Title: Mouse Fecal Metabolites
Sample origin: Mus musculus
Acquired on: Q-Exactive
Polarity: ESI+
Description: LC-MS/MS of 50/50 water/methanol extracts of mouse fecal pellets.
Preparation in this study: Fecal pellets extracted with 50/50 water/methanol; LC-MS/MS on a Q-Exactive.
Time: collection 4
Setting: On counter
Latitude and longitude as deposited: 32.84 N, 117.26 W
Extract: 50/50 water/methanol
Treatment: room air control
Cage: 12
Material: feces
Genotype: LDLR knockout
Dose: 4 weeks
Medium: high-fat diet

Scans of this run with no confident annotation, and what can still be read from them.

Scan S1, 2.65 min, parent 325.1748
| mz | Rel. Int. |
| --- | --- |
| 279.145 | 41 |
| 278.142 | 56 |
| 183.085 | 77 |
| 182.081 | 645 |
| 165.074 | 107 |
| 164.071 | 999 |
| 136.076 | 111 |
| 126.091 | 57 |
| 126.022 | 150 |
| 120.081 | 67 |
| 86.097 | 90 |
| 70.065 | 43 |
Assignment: Ion formula probably C16H25N2O5+. This spectrum alone may not be enough to confirm it.
Peak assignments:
  70.065 C4H8N+
  86.097 C5H12N+
  120.081 C8H10N+
  126.091 C7H12NO+ loss of C9H13NO4
  136.076 C8H10NO+ loss of C8H15NO4
  164.071 C9H10NO2+ loss of C7H15NO3
  182.081 C9H12NO3+ loss of C7H13NO2

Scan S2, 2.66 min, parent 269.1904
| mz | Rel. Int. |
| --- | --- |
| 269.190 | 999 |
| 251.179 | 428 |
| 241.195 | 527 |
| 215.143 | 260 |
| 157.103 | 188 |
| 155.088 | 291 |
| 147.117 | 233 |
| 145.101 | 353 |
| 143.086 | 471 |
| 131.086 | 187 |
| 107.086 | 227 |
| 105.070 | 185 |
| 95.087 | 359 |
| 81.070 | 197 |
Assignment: Mass differences fit H2O to 251.179, CO to 241.195. Small ions: 147.117 C11H15+, 145.101 C11H13+, 143.086 C11H11+, 131.086 C10H11+, 107.086 C8H11+, 105.070 C8H9+, 95.087 C7H11+, 81.070 C6H9+. Formula: undetermined. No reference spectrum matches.

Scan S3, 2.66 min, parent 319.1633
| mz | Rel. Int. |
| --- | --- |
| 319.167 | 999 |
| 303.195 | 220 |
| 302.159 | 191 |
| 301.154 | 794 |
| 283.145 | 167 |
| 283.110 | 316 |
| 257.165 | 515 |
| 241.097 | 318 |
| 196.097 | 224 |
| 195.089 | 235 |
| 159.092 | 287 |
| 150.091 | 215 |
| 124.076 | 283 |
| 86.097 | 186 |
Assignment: Reads as calcium adduct ion (CaC11H27N4O4+).

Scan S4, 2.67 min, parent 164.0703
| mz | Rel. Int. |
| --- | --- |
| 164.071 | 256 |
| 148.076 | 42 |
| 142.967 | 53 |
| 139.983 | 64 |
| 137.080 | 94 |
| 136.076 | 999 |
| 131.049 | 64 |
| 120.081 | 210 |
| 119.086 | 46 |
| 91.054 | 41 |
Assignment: [M+H-H2O]+ of C9H11NO3; a weak lead is Tyrosine, NC(Cc1ccc(O)cc1)C(=O)O or something close to it.
Peak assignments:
  91.054 C7H7+ loss of C2H3NO2
  120.081 C8H10N+ loss of CO2
  136.076 C8H10NO+ loss of CO
  164.071 C9H10NO2+ (precursor)
Ranked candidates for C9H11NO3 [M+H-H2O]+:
  Tyrosine, NC(Cc1ccc(O)cc1)C(=O)O (7%)
  3-Hydroxyphenylalanine, NC(Cc1cccc(O)c1)C(=O)O (3%)
  none of these (90%)

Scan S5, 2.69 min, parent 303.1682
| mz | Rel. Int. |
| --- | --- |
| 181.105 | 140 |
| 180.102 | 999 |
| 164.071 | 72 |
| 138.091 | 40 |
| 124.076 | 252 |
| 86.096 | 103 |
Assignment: Ion formula probably C17H23N2O3+.
Peak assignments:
  86.096 C5H12N+
  124.076 C7H10NO+ loss of C10H13NO2
  138.091 C8H12NO+ loss of C9H11NO2
  164.071 C9H10NO2+ loss of C8H13NO
  180.102 C10H14NO2+ loss of C7H9NO

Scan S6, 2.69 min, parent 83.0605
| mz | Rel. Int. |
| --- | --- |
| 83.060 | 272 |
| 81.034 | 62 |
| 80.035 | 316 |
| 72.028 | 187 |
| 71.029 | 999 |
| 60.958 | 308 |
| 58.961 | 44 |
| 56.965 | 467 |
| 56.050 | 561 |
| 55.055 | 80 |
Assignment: The ion is C4H7N2+. A better scan would help confirm this. Much of the strong signal is not assigned to this ion.

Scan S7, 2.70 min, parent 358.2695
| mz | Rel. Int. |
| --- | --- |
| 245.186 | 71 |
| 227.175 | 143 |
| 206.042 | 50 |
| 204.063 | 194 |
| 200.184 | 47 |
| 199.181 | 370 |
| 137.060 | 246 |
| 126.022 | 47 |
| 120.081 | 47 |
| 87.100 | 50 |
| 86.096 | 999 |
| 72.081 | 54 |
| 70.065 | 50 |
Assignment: [M+H]+ of C18H35N3O4; a weak lead is Leu-Leu-Ile, CCC(C)C(NC(=O)C(CC(C)C)NC(=O)C(N)CC(C)C)C(=O)O or something close to it.
Peak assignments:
  70.065 C4H8N+
  72.081 C4H10N+
  86.096 C5H12N+
  120.081 C8H10N+
  137.060 C8H9O2+
  199.181 C11H23N2O+ loss of C7H13NO3
  227.175 C12H23N2O2+ loss of C6H13NO2
  245.186 C12H25N2O3+ loss of C6H11NO
Ranked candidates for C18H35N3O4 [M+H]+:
  Leu-leu-leu, CC(C)CC(N)C(=O)NC(CC(C)C)C(=O)NC(CC(C)C)C(=O)O (12%)
  Leu-Leu-Ile, CCC(C)C(NC(=O)C(CC(C)C)NC(=O)C(N)CC(C)C)C(=O)O (5%)
  Ile-Ile-Ile, CCC(C)C(N)C(=O)NC(C(=O)NC(C(=O)O)C(C)CC)C(C)CC (4%)
  Leu-Ile-Leu, CCC(C)C(NC(=O)C(N)CC(C)C)C(=O)NC(CC(C)C)C(=O)O (4%)
  Ile-Ile-Leu, CCC(C)C(N)C(=O)NC(C(=O)NC(CC(C)C)C(=O)O)C(C)CC (3%)
  none of these (72%)

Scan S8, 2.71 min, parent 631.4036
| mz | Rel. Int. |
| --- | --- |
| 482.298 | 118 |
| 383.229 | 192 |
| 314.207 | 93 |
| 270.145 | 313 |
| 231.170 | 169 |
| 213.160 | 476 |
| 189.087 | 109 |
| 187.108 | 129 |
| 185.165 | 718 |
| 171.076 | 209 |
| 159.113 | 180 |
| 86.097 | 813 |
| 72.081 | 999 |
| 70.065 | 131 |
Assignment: [M+H]+ of C29H54N6O9; a weak lead is CC(C)CC(N)C(=O)NC(C(=O)NC(C(=O)NC(C(=O)NC(CO)C(=O)NC(CC(C)C)C(=O)O)C(C)C)C(C)O)C(C)C or something close to it.
Peak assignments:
  70.065 C4H8N+
  72.081 C4H10N+
  86.097 C5H12N+
  159.113 C7H15N2O2+
  171.076 C7H11N2O3+
  185.165 C10H21N2O+
  187.108 C8H15N2O3+
  213.160 C11H21N2O2+
  231.170 C11H23N2O3+
  270.145 C12H20N3O4+
  314.207 C15H28N3O4+
